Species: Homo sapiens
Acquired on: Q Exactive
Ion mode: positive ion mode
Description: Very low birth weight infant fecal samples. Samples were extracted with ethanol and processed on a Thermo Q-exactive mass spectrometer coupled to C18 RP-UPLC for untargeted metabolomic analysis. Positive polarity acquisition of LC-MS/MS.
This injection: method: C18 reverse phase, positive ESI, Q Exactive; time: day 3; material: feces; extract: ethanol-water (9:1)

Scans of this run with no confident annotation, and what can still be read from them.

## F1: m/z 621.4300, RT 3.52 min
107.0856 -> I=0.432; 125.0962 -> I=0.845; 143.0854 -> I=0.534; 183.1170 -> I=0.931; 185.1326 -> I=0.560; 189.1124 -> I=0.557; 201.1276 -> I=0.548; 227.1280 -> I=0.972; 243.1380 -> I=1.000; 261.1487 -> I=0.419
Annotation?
Candidate ion formulas, none certain: C34H62NaO8+ 0.10. Fragments with one fitting formula: 143.0854 C11H11+, 107.0856 C8H11+.

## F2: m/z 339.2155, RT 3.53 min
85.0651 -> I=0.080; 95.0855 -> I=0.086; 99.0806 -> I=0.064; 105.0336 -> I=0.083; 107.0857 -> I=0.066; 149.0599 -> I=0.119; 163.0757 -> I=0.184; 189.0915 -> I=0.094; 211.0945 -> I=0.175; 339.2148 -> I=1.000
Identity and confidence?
Likely formula C19H30O5 ([M+H]+, ion C19H31O5+). This scan alone may not settle the call. Confidence 0.79.
Fragment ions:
  85.0651 C5H9O+
  95.0855 C7H11+
  99.0806 C6H11O+
  105.0336 C7H5O+
  107.0857 C8H11+
  149.0599 C9H9O2+ loss of C10H22O3
  163.0757 C10H11O2+ loss of C9H20O3
  339.2148 C19H31O5+ precursor
Chance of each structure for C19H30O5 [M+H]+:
  idebenone, COC1=C(OC)C(=O)C(CCCCCCCCCCO)=C(C)C1=O: 22%
  not listed: 78%

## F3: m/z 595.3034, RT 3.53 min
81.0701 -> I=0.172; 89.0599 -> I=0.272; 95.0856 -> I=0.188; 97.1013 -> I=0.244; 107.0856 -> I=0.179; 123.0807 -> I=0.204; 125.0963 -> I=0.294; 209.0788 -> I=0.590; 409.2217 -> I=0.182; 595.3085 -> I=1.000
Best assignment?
Fragments with one fitting formula: 107.0856 C8H11+, 97.1013 C7H13+, 95.0856 C7H11+, 89.0599 C4H9O2+, 81.0701 C6H9+.

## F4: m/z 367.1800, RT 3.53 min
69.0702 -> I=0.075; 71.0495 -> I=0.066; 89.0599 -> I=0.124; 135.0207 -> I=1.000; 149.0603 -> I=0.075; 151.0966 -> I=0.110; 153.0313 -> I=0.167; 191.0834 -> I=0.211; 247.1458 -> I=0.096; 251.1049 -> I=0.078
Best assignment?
Candidate ion formulas, none certain: C16H33O5P2+ 0.09. Fragments with one fitting formula: 89.0599 C4H9O2+, 69.0702 C5H9+.

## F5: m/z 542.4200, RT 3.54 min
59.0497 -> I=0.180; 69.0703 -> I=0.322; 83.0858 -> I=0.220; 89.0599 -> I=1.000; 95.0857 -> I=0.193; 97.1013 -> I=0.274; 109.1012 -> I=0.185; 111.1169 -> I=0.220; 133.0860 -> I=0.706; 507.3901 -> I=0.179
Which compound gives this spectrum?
Fragments with one fitting formula: 111.1169 C8H15+, 109.1012 C8H13+, 97.1013 C7H13+, 95.0857 C7H11+, 89.0599 C4H9O2+, 83.0858 C6H11+, 69.0703 C5H9+, 59.0497 C3H7O+.

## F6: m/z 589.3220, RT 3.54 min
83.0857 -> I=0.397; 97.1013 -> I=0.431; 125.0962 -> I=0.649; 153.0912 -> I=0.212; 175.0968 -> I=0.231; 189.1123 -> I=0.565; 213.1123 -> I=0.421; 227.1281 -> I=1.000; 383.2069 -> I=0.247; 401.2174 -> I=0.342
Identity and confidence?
Tentative composition C29H49O12+.
Fragment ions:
  83.0857 C6H11+
  97.1013 C7H13+
  125.0962 C8H13O+
  153.0912 C9H13O2+
  175.0968 C8H15O4+
  189.1123 C9H17O4+
  213.1123 C11H17O4+
  227.1281 C12H19O4+
  383.2069 C20H31O7+
  401.2174 C20H33O8+ loss of C9H16O4

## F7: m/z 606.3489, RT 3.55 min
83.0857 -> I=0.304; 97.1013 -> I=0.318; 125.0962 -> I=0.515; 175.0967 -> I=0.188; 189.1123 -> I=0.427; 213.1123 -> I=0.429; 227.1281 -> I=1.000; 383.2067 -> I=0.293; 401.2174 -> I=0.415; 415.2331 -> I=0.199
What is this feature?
Tentative composition C29H52NO12+.
Fragment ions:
  83.0857 C6H11+
  97.1013 C7H13+
  125.0962 C8H13O+
  175.0967 C8H15O4+
  189.1123 C9H17O4+
  213.1123 C11H17O4+
  227.1281 C12H19O4+
  383.2067 C20H31O7+
  401.2174 C20H33O8+
  415.2331 C21H35O8+ loss of C8H17NO4

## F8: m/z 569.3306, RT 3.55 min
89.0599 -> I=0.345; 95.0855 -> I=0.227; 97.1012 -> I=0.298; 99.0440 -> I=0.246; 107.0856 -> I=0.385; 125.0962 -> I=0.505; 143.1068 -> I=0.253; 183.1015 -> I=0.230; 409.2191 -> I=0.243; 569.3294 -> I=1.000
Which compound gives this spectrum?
Likely formula C28H50O10 ([M+Na]+, ion C28H50NaO10+). Another ion of the same compound would help confirm this. Confidence 0.86.
Fragment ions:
  89.0599 C4H9O2+
  95.0855 C7H11+
  97.1012 C7H13+
  99.0440 C5H7O2+
  107.0856 C8H11+
  125.0962 C8H13O+
  143.1068 C8H15O2+
  183.1015 C10H15O3+
  409.2191 C20H34NaO7+ loss of C8H16O3
  569.3294 C28H50NaO10+ precursor

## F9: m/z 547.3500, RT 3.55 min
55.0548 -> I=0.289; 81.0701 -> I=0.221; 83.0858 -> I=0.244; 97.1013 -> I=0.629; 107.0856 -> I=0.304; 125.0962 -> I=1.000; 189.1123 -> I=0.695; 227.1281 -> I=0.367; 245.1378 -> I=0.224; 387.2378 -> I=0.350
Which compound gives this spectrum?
Tentative composition C28H51O10+. Another ion of the same compound would help confirm this. Confidence 0.63.
Fragment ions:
  55.0548 C4H7+
  81.0701 C6H9+
  83.0858 C6H11+
  97.1013 C7H13+
  107.0856 C8H11+
  125.0962 C8H13O+
  189.1123 C9H17O4+
  227.1281 C12H19O4+
  245.1378 C12H21O5+
  387.2378 C20H35O7+ loss of C8H16O3

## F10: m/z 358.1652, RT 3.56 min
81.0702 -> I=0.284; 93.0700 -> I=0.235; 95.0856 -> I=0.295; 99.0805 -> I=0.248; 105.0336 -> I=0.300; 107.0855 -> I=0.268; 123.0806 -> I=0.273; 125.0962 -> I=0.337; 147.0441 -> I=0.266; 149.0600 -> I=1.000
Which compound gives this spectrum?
Tentative composition C20H24NO5+. Confidence 0.56.
Fragment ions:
  81.0702 C6H9+
  93.0700 C7H9+
  95.0856 C7H11+
  99.0805 C6H11O+
  105.0336 C7H5O+
  107.0855 C8H11+
  123.0806 C8H11O+
  125.0962 C8H13O+
  147.0441 C9H7O2+
  149.0600 C9H9O2+

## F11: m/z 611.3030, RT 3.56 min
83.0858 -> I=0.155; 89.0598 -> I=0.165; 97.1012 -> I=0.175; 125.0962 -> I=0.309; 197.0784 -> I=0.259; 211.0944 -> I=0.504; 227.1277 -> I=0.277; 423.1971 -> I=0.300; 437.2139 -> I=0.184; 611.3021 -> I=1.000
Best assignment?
Tentative composition C29H48NaO12+.
Fragment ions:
  83.0858 C6H11+
  89.0598 C4H9O2+
  97.1012 C7H13+
  125.0962 C8H13O+
  197.0784 C8H14NaO4+
  211.0944 C9H16NaO4+
  227.1277 C12H19O4+
  423.1971 C20H32NaO8+ loss of C9H16O4
  437.2139 C21H34NaO8+ loss of C8H14O4
  611.3021 C29H48NaO12+ precursor

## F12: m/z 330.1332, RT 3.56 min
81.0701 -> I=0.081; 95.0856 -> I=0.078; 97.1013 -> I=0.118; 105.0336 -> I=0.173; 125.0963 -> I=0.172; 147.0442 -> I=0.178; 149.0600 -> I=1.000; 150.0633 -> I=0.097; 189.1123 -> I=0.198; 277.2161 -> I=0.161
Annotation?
Tentative composition C18H20NO5+. Another ion of the same compound would help confirm this. Confidence 0.89.
Fragment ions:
  81.0701 C6H9+
  95.0856 C7H11+
  97.1013 C7H13+
  105.0336 C7H5O+
  125.0963 C8H13O+
  147.0442 C9H7O2+ loss of C9H13NO3
  149.0600 C9H9O2+ loss of C9H11NO3

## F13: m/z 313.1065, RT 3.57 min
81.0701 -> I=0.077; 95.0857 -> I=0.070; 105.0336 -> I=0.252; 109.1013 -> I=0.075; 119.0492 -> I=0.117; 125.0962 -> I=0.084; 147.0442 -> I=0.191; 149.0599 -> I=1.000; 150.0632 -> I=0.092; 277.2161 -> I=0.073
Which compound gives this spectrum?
Likely formula C18H16O5 ([M+H]+, ion C18H17O5+). Confidence 0.87.
Fragment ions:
  81.0701 C6H9+
  95.0857 C7H11+
  105.0336 C7H5O+
  119.0492 C8H7O+ loss of C10H10O4
  147.0442 C9H7O2+ loss of C9H10O3
  149.0599 C9H9O2+ loss of C9H8O3

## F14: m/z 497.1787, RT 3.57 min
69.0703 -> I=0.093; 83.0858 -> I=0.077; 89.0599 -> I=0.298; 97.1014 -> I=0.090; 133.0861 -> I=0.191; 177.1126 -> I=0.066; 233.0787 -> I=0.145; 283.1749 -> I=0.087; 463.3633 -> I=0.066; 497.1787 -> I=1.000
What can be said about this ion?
Likely formula C25H30O9 ([M+Na]+, ion C25H30NaO9+). This scan alone may not settle the call. Confidence 0.81.
Fragment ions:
  69.0703 C5H9+
  83.0858 C6H11+
  89.0599 C4H9O2+
  97.1014 C7H13+
  133.0861 C6H13O3+
  177.1126 C8H17O4+
  233.0787 C11H14NaO4+
  497.1787 C25H30NaO9+ precursor

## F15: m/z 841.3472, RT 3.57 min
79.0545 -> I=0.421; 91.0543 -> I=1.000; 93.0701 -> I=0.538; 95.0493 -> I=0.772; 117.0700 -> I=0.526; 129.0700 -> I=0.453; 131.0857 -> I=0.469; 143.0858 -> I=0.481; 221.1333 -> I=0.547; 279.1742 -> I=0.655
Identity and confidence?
Fragments with one fitting formula: 143.0858 C11H11+, 131.0857 C10H11+, 129.0700 C10H9+, 117.0700 C9H9+, 93.0701 C7H9+, 91.0543 C7H7+, 79.0545 C6H7+.
